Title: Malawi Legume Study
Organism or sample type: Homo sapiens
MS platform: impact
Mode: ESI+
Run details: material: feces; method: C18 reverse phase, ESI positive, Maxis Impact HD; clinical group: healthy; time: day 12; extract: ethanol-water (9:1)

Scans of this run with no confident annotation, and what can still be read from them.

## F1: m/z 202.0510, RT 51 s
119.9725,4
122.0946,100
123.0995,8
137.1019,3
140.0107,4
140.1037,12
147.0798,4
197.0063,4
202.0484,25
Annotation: Likely Cyclamate, O=S(=O)(O)NC1CCCCC1 (C6H13NO3S, [M+Na]+). Class: Organic sulfuric acids and derivatives. This scan alone may not settle the call. (p = 0.73).
Fragment ions: 122.0946: C6H13NNa+ (loss of SO3)
Chance of each structure for C6H13NO3S [M+Na]+: Cyclamate, O=S(=O)(O)NC1CCCCC1: 73%; none of these: 27%

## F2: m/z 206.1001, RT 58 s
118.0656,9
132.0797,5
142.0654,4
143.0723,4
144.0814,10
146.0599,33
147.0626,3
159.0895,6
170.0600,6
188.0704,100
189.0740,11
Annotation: Low-mass fragments fit 144.0814 C10H10N+, 118.0656 C8H8N+. No formula scored well. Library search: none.

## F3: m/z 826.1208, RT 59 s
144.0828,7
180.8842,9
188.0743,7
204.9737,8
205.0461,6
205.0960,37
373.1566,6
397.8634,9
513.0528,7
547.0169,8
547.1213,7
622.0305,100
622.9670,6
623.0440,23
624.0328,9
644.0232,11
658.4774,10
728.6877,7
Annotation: Mass differences fit C8H13NO5 to 623.0440. No formula scored well. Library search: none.

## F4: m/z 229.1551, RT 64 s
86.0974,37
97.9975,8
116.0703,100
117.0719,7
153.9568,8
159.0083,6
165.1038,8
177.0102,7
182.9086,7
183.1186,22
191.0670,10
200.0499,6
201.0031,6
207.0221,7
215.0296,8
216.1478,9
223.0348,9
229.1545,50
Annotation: Ion C11H21N2O3+, likely [M+H]+ of C11H20N2O3; structure open. Class: Carboxylic acids and derivatives. (p = 0.88).
Fragment ions: 86.0974: C5H12N+; 116.0703: C5H10NO2+; 229.1545: C11H21N2O3+ (precursor)
Chance of each structure for C11H20N2O3 [M+H]+: H-Ile-Pro-OH, CCC(C)C(N)C(=O)N1CCCC1C(=O)O: 22%; Leucylproline, CC(C)CC(N)C(=O)N1CCCC1C(=O)O: 3%; none of these: 75%

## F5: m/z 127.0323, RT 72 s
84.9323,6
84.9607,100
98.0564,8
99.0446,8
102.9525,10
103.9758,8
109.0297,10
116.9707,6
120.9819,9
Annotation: Reads as inorganic or metal-containing ion. This scan alone may not settle the call. (p = 0.65)

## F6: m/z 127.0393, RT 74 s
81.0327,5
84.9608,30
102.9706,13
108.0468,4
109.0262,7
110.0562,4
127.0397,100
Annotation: Best ion formula, uncertain: C6H7O3+. This scan alone may not settle the call.

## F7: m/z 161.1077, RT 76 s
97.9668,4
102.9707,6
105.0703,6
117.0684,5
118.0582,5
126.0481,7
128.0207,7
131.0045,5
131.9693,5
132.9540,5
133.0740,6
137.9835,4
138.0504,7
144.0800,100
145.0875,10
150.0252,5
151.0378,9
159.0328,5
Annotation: Ion C10H13N2+, likely [M+H]+ of C10H12N2; structure open. Class: Indoles and derivatives. This scan alone may not settle the call. (p = 0.85).
Fragment ions: 105.0703: C8H9+ (loss of C2H4N2); 144.0800: C10H10N+ (loss of NH3)
Chance of each structure for C10H12N2 [M+H]+: Tryptamine, NCCc1c[nH]c2ccccc12: 16%; none of these: 84%

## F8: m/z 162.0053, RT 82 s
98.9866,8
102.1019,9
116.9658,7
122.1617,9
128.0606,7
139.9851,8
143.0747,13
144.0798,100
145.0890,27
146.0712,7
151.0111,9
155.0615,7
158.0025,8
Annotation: No formula scored well. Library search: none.

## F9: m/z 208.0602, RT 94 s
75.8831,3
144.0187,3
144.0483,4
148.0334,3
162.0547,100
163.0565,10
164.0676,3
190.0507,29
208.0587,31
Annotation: Ion C10H10NO4+, likely [M+H]+ of C10H9NO4; structure open. This scan alone may not settle the call. (p = 0.92).
Fragment ions: 162.0547: C9H8NO2+ (loss of CH2O2); 190.0507: C10H8NO3+ (loss of H2O); 208.0587: C10H10NO4+ (precursor)

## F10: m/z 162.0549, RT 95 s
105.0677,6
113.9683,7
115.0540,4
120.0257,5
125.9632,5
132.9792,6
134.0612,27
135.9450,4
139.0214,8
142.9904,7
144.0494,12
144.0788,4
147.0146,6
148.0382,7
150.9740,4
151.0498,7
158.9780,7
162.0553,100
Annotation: Best ion formula, uncertain: C9H8NO2+. May be an in-source fragment.

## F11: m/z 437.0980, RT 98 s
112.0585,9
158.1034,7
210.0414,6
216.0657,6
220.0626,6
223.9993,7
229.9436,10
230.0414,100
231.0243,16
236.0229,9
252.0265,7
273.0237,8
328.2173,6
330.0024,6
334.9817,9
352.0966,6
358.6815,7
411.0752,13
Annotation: Best ion formula, uncertain: C20H18N2NaO8+. This scan alone may not settle the call. (p = 0.61).
Fragment ions: 210.0414: C9H8NO5+; 216.0657: C12H10NO3+; 230.0414: C10H9NNaO4+; 252.0265: C12H7NNaO4+

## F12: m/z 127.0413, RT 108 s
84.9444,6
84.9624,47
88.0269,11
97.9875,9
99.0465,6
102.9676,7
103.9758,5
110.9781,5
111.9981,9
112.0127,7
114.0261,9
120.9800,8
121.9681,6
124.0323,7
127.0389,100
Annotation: Reads as inorganic or metal-containing ion. This scan alone may not settle the call. (p = 0.58)

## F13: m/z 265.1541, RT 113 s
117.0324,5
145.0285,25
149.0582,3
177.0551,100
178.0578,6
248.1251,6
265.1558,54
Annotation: Likely Feruloylputrescine, COc1cc(C=CC(=O)NCCCCN)ccc1O (C14H20N2O3, [M+H]+). Class: Cinnamic acids and derivatives. This scan alone may not settle the call. (p = 0.74).
Fragment ions: 145.0285: C9H5O2+; 177.0551: C10H9O3+ feruloyl acylium; 265.1558: C14H21N2O3+ (precursor)
Chance of each structure for C14H20N2O3 [M+H]+: Feruloylputrescine, COc1cc(C=CC(=O)NCCCCN)ccc1O: 74%; none of these: 26%

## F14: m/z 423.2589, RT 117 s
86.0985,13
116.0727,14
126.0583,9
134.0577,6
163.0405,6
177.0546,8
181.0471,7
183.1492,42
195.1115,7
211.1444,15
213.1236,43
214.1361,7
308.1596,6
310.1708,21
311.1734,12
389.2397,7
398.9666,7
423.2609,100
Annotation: Ion C21H35N4O5+, likely [M+H]+ of C21H34N4O5; structure open. Class: Polypeptides. This scan alone may not settle the call. (p = 0.90).
Fragment ions: 177.0546: C10H9O3+; 183.1492: C10H19N2O+; 211.1444: C11H19N2O2+; 213.1236: C10H17N2O3+; 214.1361: C15H18O+•; 308.1596: C15H22N3O4+; 423.2609: C21H35N4O5+ (precursor)
Chance of each structure for C21H34N4O5 [M+H]+: CC(C)CC(N)C(=O)N1CCCC1C(=O)N1CCCC1C(=O)N1CCCC1C(=O)O (in silico): 10%; CCC(C)C(N)C(=O)N1CCCC1C(=O)N1CCCC1C(=O)N1CCCC1C(=O)O (in silico): 7%; none of these: 83%

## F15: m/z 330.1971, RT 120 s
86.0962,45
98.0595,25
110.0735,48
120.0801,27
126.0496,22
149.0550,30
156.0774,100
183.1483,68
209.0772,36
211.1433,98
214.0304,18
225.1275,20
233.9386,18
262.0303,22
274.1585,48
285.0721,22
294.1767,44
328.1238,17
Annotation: Mass differences fit 2 H2O to 294.1767. Low-mass fragments fit 86.0962 C5H12N+. No formula scored well. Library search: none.

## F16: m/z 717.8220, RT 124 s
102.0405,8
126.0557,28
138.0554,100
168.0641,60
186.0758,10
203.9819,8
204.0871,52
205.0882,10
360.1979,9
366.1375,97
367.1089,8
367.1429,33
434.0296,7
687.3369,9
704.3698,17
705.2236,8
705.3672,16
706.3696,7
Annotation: Low-mass fragments fit 126.0557 C6H8NO2+. No formula scored well. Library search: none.

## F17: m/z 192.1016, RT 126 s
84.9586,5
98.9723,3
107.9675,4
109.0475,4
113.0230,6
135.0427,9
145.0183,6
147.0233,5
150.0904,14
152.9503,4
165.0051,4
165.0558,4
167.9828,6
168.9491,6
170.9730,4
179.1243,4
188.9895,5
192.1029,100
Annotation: Best ion formula, uncertain: C11H14NO2+.

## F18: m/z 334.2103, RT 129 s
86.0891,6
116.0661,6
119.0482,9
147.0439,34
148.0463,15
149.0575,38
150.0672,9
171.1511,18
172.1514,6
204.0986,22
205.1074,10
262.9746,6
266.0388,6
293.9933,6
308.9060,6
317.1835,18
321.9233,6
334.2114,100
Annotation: Composition C18H28N3O3+; not identified further. This scan alone may not settle the call.

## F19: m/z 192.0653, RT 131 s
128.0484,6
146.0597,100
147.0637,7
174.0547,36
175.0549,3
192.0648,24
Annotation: Tentatively (2-oxo-2,3-dihydro-1H-indol-3-yl)acetic acid, O=C(O)CC1C(O)=Nc2ccccc21 (C10H9NO3, [M+H]+). This scan alone may not settle the call. (p = 0.57).
Fragment ions: 146.0597: C9H8NO+ (loss of CH2O2); 174.0547: C10H8NO2+ (loss of H2O); 192.0648: C10H10NO3+ (precursor)
Chance of each structure for C10H9NO3 [M+H]+: (2-oxo-2,3-dihydro-1H-indol-3-yl)acetic acid, O=C(O)CC1C(O)=Nc2ccccc21: 57%; 5-hydroxyindole-3-acetic acid, O=C(O)Cc1c[nH]c2ccc(O)cc12: 4%; none of these: 39%

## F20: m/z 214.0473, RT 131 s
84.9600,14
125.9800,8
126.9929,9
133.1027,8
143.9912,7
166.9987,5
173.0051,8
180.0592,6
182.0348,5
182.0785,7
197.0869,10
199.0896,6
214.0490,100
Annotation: Best ion formula, uncertain: C10H9NNaO3+. This ion alone may not settle the call.

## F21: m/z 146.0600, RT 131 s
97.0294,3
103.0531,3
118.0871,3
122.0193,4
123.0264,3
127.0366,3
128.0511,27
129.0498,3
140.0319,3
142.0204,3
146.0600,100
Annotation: Composition C9H8NO+; not identified further. This scan alone may not settle the call.

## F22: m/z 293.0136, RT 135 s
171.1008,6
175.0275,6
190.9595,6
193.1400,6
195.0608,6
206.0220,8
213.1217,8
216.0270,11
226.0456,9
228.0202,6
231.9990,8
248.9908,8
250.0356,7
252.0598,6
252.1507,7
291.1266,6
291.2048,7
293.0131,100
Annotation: Best ion formula, uncertain: C9H10N4NaO2S2+. This scan alone may not settle the call.

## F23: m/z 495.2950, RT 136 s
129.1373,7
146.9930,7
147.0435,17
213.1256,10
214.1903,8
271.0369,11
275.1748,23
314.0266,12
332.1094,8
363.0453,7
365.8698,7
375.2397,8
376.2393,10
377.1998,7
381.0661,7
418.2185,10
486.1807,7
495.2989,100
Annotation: Best ion formula, uncertain: C28H39N4O4+. This scan alone may not settle the call.

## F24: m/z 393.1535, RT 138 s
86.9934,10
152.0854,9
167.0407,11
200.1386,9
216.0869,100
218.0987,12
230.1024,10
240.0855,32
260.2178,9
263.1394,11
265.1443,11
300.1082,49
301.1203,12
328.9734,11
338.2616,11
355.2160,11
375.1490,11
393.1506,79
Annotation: Best ion formula, uncertain: C16H21N6O6+. This scan alone may not settle the call. (p = 0.72).
Fragment ions: 230.1024: C10H16NO5+; 263.1394: C14H19N2O3+; 300.1082: C14H14N5O3+ (loss of C2H7NO3); 393.1506: C16H21N6O6+ (precursor)
Chance of each structure for C16H20N6O6 [M+H]+: COC(=O)NC(C(=O)OC)C(O)Cc1c(C)nc2n(C)c3nc[nH]c3c(=O)n12: 25%; none of these: 75%

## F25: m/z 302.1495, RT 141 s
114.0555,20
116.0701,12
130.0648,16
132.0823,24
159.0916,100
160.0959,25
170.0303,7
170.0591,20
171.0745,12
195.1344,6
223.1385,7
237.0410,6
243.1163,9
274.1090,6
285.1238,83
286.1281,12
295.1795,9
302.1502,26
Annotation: Tentatively trp-pro, NC(Cc1c[nH]c2ccccc12)C(=O)N1CCCC1C(=O)O or a related isomer (C16H19N3O3, [M+H]+). This scan alone may not settle the call. (p = 0.53).
Fragment ions: 114.0555: C5H8NO2+; 116.0701: C5H10NO2+; 130.0648: C9H8N+; 159.0916: C10H11N2+; 285.1238: C16H17N2O3+ (loss of NH3); 302.1502: C16H20N3O3+ (precursor)
Chance of each structure for C16H19N3O3 [M+H]+: trp-pro, NC(Cc1c[nH]c2ccccc12)C(=O)N1CCCC1C(=O)O: 40%; NC(Cc1cc2ccccc2[nH]1)C(=O)N1CCCC1C(=O)O: 7%; none of these: 53%
